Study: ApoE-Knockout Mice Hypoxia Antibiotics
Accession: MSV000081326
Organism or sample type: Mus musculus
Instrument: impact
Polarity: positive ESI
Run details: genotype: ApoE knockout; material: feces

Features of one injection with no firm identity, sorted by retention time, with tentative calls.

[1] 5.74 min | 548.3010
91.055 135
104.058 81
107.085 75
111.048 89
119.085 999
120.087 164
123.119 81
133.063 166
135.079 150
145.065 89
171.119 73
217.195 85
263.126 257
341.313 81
Small ions: 107.085 C8H11+, 91.055 C7H7+.

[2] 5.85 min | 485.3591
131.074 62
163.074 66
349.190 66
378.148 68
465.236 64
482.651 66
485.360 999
The ion is C29H50NaO4+. This ion alone may not settle the call.

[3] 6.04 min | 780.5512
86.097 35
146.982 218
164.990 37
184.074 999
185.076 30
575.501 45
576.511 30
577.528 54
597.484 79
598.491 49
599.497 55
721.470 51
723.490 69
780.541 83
Tentative composition C42H80NNaO8P+.
Annotated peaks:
  146.982: C2H5NaO4P+
  723.490: C39H73NaO8P+ loss of C3H7N

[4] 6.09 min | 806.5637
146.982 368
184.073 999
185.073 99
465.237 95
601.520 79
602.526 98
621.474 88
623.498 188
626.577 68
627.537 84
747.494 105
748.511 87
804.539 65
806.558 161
A weak lead: PC 38:6, C46H80NO8P, [M+H]+.
Annotated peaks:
  184.073: C5H15NO4P+
  465.237: C25H38O6P+
  601.520: C39H69O4+
  627.537: C41H71O4+ loss of C5H10NO4P
  747.494: C43H72O8P+ loss of C3H9N

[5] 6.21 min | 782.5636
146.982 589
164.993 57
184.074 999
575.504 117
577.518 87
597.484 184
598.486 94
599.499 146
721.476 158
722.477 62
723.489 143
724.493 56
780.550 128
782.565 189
Tentative composition C42H82NNaO8P+. Class: Glycerophospholipids.
Annotated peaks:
  146.982: C2H5NaO4P+
  723.489: C39H73NaO8P+ loss of C3H9N
  782.565: precursor

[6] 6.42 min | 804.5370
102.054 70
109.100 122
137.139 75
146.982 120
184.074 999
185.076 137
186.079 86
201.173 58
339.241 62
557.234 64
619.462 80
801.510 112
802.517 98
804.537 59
[M+H]+ of C42H78NO11P; a weak lead is CCCCCCCCCCCCCC(=O)OCC(COP(=O)([O-])OCC[N+](C)(C)C)OC(=O)CCCCCCC1C(O)CC(=O)C1C=CC(O)CCCCC or something close to it.
Annotated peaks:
  102.054: C4H8NO2+
  109.100: C8H13+
  184.074: C5H15NO4P+
  804.537: precursor

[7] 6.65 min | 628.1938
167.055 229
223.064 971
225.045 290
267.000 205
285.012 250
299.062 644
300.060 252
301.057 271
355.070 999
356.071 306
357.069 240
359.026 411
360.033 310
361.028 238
Reads as siloxane background ion.

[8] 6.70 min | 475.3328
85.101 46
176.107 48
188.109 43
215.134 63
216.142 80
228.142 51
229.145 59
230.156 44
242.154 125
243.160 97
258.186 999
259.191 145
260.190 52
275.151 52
Tentative composition C31H43N2O2+. A better scan would help confirm this.
Annotated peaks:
  85.101: C6H13+
  176.107: C11H14NO+
  242.154: C16H20NO+
  258.186: C17H24NO+

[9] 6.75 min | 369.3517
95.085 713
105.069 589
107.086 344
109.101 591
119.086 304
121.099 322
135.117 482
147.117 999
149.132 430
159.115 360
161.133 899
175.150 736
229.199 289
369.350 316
[M+H-2H2O]+ of C27H48O2; a weak lead is 5-beta-cholestan-3-beta,6-beta-diol, CC(C)CCCC(C)C1CCC2C3CC(O)C4CC(O)CCC4(C)C3CCC12C or something close to it.
Annotated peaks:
  95.085: C7H11+
  105.069: C8H9+
  107.086: C8H11+
  109.101: C8H13+
  119.086: C9H11+
  135.117: C10H15+
  147.117: C11H15+
  149.132: C11H17+
  161.133: C12H17+
  369.350: precursor
Ranked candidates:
  Cholesterol, CC(C)CCCC(C)C1CCC2C3CC=C4CC(O)CCC4(C)C3CCC12C as [M+H-H2O]+: 30%
  5-beta-cholestan-3-beta,6-beta-diol, CC(C)CCCC(C)C1CCC2C3CC(O)C4CC(O)CCC4(C)C3CCC12C as [M+H-2H2O]+: 5%
  not listed: 65%

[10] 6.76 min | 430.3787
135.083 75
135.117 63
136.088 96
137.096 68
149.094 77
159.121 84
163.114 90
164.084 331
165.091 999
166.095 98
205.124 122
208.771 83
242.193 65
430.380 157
Tentative composition C29H49O2+. What was isolated is the M+1 isotope of that ion.

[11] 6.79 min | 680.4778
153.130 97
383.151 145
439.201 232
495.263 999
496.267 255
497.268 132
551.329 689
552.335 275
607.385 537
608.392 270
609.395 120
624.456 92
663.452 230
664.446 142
Likely Tris(2,4-di-tert-butylphenyl)phosphate, CC(C)(C)c1ccc(OP(=O)(Oc2ccc(C(C)(C)C)cc2C(C)(C)C)Oc2ccc(C(C)(C)C)cc2C(C)(C)C)c(C(C)(C)C)c1 (C42H63O4P, [M+NH4]+). Class: Organic phosphoric acids and derivatives.
Annotated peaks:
  439.201: C26H32O4P+
  495.263: C30H40O4P+ loss of C12H27N
  551.329: C34H48O4P+ loss of C8H19N
  607.385: C38H56O4P+ loss of C4H11N
  624.456: C39H63NO3P+ loss of C3H4O
  663.452: C42H64O4P+ loss of NH3
  664.446: C41H63NO4P+ loss of CH4
Ranked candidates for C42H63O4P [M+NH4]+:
  Tris(2,4-di-tert-butylphenyl)phosphate, CC(C)(C)c1ccc(OP(=O)(Oc2ccc(C(C)(C)C)cc2C(C)(C)C)Oc2ccc(C(C)(C)C)cc2C(C)(C)C)c(C(C)(C)C)c1: 76%
  not listed: 24%

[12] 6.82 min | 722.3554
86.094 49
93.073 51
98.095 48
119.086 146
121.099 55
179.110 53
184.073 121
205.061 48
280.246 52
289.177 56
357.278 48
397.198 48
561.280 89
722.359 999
Small ions: 119.086 C9H11+, 98.095 C6H12N+.

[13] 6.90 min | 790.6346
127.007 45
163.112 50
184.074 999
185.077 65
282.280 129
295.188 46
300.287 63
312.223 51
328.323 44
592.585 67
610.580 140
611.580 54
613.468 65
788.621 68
Tentative composition C44H89NO8P+.
Annotated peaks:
  163.112: C11H15O+
  184.074: C5H15NO4P+
  282.280: C18H36NO+
  295.188: C17H27O4+
  300.287: C18H38NO2+
  328.323: C20H42NO2+
  592.585: C42H74N+ loss of C2H15O8P
  611.580: C42H75O2+ loss of C2H14NO6P

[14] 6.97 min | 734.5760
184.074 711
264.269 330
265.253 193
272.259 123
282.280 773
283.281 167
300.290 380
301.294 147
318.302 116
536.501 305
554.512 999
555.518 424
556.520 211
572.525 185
Neutral losses: C6H10O5 to 572.525, C6H12O6 to 554.512. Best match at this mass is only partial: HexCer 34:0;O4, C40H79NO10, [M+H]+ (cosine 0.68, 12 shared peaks). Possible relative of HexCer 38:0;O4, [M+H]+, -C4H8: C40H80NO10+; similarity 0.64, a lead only.

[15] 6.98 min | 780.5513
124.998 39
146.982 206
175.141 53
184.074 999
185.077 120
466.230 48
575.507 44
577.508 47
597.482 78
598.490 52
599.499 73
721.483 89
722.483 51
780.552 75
Tentative composition C42H80NNaO8P+.
Annotated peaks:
  146.982: C2H5NaO4P+
  466.230: C22H38NNaO6P+
  575.507: C37H67O4+
  721.483: C39H71NaO8P+ loss of C3H9N
  780.552: precursor

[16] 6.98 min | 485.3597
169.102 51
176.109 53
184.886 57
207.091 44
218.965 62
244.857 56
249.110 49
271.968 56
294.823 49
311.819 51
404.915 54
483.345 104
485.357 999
Tentative composition C29H50NaO4+. This ion alone may not settle the call.

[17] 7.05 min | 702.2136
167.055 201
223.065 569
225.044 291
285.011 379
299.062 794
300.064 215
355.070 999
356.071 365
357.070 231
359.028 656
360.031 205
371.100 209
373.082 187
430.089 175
Reads as siloxane background ion.

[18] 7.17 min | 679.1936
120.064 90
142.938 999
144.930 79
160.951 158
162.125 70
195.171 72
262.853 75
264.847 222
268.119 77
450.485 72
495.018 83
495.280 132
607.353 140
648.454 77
Small ions: 120.064 C4H10NO3+.

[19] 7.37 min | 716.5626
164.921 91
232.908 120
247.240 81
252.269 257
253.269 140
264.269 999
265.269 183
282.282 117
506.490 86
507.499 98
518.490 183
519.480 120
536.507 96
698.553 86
A weak lead: HexCer 34:1;O3, C40H77NO9, [M+H]+.
Annotated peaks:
  247.240: C18H31+
  252.269: C17H34N+
  264.269: C18H34N+
  506.490: C33H64NO2+
  518.490: C34H64NO2+ loss of C6H14O7
  536.507: C34H66NO3+ loss of C6H12O6
  698.553: C40H76NO8+ loss of H2O

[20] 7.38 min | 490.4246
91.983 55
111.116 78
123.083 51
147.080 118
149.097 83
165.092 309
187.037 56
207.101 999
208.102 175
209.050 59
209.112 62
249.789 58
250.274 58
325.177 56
alpha-TOCHOPHERYL ACETATE, CC(=O)Oc1c(C)c(C)c2c(c1C)CCC(C)(CCCC(C)CCCC(C)CCCC(C)C)O2 or a close isomer (C31H52O3, [M+NH4]+). A better scan would help confirm this.
Annotated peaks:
  111.116: C8H15+
  147.080: C10H11O+
  149.097: C10H13O+
  165.092: C10H13O2+
  207.101: C12H15O3+
Ranked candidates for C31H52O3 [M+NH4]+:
  alpha-TOCHOPHERYL ACETATE, CC(=O)Oc1c(C)c(C)c2c(c1C)CCC(C)(CCCC(C)CCCC(C)CCCC(C)C)O2: 25%
  CC(=O)Oc1c(C)c(C)c2c(c1C)CCC(C)(CCCCC(C)CCCC(C)CCC(C)C)O2: 10%
  CCCCCCCCCCCCCCCCC1(C)CCc2c(C)c(OC(C)=O)c(C)c(C)c2O1: 10%
  CCC(CCCC(C)CCCC(C)C)CCC1(C)CCc2c(C)c(OC(C)=O)c(C)c(C)c2O1: 6%
  CCC(C)CCCC(C)CCCC(C)CCC1(C)CCc2c(C)c(OC(C)=O)c(C)c(C)c2O1: 5%
  not listed: 44%

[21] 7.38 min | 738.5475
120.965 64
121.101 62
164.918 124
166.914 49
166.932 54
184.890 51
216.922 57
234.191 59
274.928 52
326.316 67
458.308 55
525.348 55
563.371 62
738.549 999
Tentative composition C42H77NO7P+. A better scan would help confirm this.

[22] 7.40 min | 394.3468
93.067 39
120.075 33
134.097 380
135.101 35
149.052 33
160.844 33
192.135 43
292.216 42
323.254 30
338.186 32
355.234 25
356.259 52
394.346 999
Tentatively DODPA, CC(C)(C)CC(C)(C)c1ccc(Nc2ccc(C(C)(C)CC(C)(C)C)cc2)cc1 (C28H43N, [M+H]+).
Annotated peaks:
  134.097: C9H12N+
  394.346: precursor
Ranked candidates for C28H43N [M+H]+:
  DODPA, CC(C)(C)CC(C)(C)c1ccc(Nc2ccc(C(C)(C)CC(C)(C)C)cc2)cc1: 70%
  not listed: 30%

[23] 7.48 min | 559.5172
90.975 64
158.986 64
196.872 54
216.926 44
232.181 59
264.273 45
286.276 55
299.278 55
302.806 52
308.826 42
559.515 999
Tentative composition C34H68N2NaO2+. This ion alone may not settle the call.

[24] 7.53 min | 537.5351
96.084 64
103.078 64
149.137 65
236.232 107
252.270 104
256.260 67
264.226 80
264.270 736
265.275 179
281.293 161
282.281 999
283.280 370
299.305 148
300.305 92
[M+H]+ of C34H68N2O2; a weak lead is N-[2-(hexadecanoylamino)ethyl]hexadecanamide, CCCCCCCCCCCCCCCC(=O)NCCNC(=O)CCCCCCCCCCCCCCC or something close to it. A better scan would help confirm this.
Annotated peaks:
  252.270: C17H34N+
  264.270: C18H34N+
  281.293: C18H37N2+
  282.281: C18H36NO+
  299.305: C18H39N2O+
Ranked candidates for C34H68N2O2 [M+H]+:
  N-[2-(hexadecanoylamino)ethyl]hexadecanamide, CCCCCCCCCCCCCCCC(=O)NCCNC(=O)CCCCCCCCCCCCCCC: 70%
  not listed: 30%

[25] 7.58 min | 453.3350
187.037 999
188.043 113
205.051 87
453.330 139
Tentative composition C28H46NaO3+.
Annotated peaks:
  187.037: C9H8NaO3+
  453.330: precursor
Ranked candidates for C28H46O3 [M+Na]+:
  Cc1c(O)cc2c(c1C=O)OC(C)(CCCC(C)CCCC(C)CCCC(C)C)CC2: 11%
  Cc1cc(O)c(C=O)c2c1OC(C)(CCCC(C)CCCC(C)CCCC(C)C)CC2: 10%
  CC(=O)c1c(O)ccc2c1OC(C)(CCCC(C)CCCC(C)CCCC(C)C)CC2: 6%
  CC(=O)c1cc2c(cc1O)OC(C)(CCCC(C)CCCC(C)CCCC(C)C)CC2: 4%
  not listed: 69%

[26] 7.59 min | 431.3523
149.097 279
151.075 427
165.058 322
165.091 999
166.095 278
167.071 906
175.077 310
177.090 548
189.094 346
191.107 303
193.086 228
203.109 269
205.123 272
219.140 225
Tentative composition C28H47O3+. A better scan would help confirm this.
Annotated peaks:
  149.097: C10H13O+
  151.075: C9H11O2+
  165.091: C10H13O2+
  167.071: C9H11O3+
  177.090: C11H13O2+
  191.107: C12H15O2+
  193.086: C11H13O3+
  205.123: C13H17O2+
  219.140: C14H19O2+

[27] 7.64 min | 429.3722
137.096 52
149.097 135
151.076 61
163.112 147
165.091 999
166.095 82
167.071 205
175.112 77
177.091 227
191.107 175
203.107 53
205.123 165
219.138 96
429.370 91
Tentative composition C29H49O2+.
Annotated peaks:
  137.096: C9H13O+
  149.097: C10H13O+
  151.076: C9H11O2+
  163.112: C11H15O+
  165.091: C10H13O2+
  175.112: C12H15O+
  177.091: C11H13O2+
  191.107: C12H15O2+
  203.107: C13H15O2+
  205.123: C13H17O2+
  219.138: C14H19O2+
  429.370: precursor
Ranked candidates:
  Cc1c(C)c2c(c(C)c1O)C=CC(C)(CCCC(C)CCCC(C)CCCC(C)C)O2 as [M+H]+: 30%
  Tocopherylquinone, CC1=C(C)C(=O)C(CCC(C)(O)CCCC(C)CCCC(C)CCCC(C)C)=C(C)C1=O as [M+H-H2O]+: 7%
  not listed: 63%

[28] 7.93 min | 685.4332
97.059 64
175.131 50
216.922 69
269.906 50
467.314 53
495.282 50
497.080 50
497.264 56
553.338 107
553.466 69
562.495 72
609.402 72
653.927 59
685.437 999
Tentative composition C42H63NaO4P+. This ion alone may not settle the call.

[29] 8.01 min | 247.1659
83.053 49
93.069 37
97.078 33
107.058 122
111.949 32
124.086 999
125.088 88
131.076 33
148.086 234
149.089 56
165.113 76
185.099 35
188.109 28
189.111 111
Tentative composition C12H19N6+. This spectrum alone may not be enough to confirm it.
Annotated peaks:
  124.086: C6H10N3+ loss of C6H9N3
  148.086: C8H10N3+ loss of C4H9N3
  165.113: C8H13N4+ loss of C4H6N2

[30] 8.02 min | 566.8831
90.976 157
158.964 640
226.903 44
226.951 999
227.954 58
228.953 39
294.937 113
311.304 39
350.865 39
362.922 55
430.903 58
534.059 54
Reads as inorganic or metal-containing ion.

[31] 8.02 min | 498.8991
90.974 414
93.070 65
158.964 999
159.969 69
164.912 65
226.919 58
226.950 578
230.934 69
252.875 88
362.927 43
Likely salt cluster ion: C7H3O10F6Na6+.
